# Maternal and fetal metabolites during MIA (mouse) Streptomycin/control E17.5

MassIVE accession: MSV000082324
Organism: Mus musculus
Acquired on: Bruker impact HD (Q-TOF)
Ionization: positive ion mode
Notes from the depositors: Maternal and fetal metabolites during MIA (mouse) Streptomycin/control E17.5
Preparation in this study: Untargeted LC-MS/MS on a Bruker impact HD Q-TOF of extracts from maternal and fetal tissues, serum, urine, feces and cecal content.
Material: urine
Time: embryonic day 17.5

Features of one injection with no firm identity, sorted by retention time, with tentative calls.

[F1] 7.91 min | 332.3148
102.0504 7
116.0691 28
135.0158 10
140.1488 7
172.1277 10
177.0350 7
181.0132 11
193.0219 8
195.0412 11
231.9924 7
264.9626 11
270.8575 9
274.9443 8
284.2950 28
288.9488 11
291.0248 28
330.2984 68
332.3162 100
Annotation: Best ion formula, uncertain: C19H42NO3+. This scan alone may not settle the call.

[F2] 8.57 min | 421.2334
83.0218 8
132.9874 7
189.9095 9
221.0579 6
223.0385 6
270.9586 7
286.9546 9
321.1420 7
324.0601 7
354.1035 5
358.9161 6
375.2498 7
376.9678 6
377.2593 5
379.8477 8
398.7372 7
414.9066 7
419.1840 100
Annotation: The ion is C18H39NaO7P+. Some main peaks are unassigned, so the spectrum may be mixed.

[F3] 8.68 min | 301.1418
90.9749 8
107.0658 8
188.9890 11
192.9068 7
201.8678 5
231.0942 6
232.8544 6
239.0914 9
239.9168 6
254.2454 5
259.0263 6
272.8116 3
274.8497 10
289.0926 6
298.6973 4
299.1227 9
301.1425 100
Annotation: Best ion formula, uncertain: C16H22NaO4+. Another ion of the same compound would help confirm this.

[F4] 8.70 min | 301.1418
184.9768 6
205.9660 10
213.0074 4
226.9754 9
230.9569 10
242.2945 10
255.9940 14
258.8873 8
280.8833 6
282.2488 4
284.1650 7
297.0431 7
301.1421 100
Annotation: The ion is C16H22NaO4+. Another ion of the same compound would help confirm this.

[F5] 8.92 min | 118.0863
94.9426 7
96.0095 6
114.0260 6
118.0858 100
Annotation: Best ion formula, uncertain: C5H12NO2+.

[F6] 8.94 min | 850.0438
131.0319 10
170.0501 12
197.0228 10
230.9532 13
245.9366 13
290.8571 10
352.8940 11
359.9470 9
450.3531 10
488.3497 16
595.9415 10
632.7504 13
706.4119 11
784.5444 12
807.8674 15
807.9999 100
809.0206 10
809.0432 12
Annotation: Mass differences fit C3H6 to 807.9999.

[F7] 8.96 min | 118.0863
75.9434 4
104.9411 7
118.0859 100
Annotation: Best ion formula, uncertain: C5H12NO2+. This scan alone may not settle the call.

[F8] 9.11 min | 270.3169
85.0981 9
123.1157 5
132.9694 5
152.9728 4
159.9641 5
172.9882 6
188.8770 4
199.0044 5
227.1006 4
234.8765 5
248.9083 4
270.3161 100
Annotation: Best ion formula, uncertain: C18H40N+. This scan alone may not settle the call.

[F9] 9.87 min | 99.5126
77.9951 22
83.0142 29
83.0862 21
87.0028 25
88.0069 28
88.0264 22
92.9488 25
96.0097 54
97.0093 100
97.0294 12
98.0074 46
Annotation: Not annotated.

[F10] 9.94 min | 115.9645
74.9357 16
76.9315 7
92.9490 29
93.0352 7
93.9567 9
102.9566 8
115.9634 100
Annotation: Likely inorganic or metal-containing ion. Estimated probability 0.80.

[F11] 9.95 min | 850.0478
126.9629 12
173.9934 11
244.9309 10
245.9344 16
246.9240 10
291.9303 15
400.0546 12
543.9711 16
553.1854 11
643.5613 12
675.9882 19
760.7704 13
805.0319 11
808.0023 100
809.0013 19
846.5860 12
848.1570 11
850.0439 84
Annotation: Mass differences fit C3H6 to 808.0023, CH3NO to 805.0319.

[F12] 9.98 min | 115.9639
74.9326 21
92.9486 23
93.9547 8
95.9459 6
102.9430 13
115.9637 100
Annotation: Likely inorganic or metal-containing ion. This scan alone may not settle the call. Estimated probability 0.76.

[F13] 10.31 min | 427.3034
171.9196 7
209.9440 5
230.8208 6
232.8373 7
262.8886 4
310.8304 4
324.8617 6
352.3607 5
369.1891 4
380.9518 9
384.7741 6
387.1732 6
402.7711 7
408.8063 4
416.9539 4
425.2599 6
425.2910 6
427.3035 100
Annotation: Best ion formula, uncertain: C22H44NaO6+. Another ion of the same compound would help confirm this.

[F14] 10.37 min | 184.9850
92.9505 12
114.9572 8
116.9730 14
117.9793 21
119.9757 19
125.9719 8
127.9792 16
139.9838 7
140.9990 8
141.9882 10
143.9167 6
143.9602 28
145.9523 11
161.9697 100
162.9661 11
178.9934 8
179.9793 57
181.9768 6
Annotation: Likely inorganic or metal-containing ion. Estimated probability 0.80.

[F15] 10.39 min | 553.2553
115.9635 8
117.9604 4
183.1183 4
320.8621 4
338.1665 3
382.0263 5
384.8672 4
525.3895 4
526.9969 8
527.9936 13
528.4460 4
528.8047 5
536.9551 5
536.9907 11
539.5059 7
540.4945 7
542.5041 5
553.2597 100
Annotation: Not annotated.

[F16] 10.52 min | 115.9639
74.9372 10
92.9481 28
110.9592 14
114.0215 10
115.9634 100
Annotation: Likely inorganic or metal-containing ion. Estimated probability 0.80.

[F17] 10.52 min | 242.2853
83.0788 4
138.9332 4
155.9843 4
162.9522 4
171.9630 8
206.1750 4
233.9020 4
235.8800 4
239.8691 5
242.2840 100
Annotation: Best ion formula, uncertain: C16H36N+.

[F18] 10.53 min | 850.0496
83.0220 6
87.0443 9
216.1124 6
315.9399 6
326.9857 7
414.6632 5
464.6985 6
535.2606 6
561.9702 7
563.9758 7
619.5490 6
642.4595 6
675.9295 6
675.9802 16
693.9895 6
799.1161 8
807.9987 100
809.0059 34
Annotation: Mass differences fit C3H6 to 807.9987.

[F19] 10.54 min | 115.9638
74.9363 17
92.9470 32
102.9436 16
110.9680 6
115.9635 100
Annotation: Likely inorganic or metal-containing ion. This scan alone may not settle the call. Estimated probability 0.78.

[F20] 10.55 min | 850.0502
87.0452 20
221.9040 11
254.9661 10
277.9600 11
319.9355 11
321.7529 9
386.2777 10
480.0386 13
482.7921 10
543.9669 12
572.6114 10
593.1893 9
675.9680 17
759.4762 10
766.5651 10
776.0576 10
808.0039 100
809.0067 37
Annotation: Mass differences fit C3H6 to 808.0039.

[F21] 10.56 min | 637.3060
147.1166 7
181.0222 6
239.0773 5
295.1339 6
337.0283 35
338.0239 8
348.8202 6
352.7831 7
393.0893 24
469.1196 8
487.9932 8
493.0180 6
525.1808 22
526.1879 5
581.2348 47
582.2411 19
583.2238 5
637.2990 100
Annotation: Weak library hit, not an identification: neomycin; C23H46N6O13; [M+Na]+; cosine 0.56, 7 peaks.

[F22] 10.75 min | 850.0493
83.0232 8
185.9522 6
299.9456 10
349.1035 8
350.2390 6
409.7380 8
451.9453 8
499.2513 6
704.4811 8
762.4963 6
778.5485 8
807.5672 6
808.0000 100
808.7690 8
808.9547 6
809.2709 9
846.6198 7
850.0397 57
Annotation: Mass differences fit C3H6 to 808.0000.

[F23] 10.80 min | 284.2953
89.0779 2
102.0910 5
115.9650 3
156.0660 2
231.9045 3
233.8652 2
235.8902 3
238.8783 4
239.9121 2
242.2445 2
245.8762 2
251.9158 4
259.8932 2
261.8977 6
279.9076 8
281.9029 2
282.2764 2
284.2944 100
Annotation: Best ion formula, uncertain: C18H38NO+.

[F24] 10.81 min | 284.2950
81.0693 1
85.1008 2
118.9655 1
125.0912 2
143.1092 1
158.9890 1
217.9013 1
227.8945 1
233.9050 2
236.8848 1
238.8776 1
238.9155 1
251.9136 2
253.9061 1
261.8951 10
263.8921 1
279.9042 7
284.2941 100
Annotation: Best ion formula, uncertain: C18H38NO+.

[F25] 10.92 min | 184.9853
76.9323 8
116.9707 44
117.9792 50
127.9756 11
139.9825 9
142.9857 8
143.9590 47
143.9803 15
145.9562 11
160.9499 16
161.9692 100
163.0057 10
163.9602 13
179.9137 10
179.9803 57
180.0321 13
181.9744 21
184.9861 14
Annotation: Likely inorganic or metal-containing ion. Estimated probability 0.80.
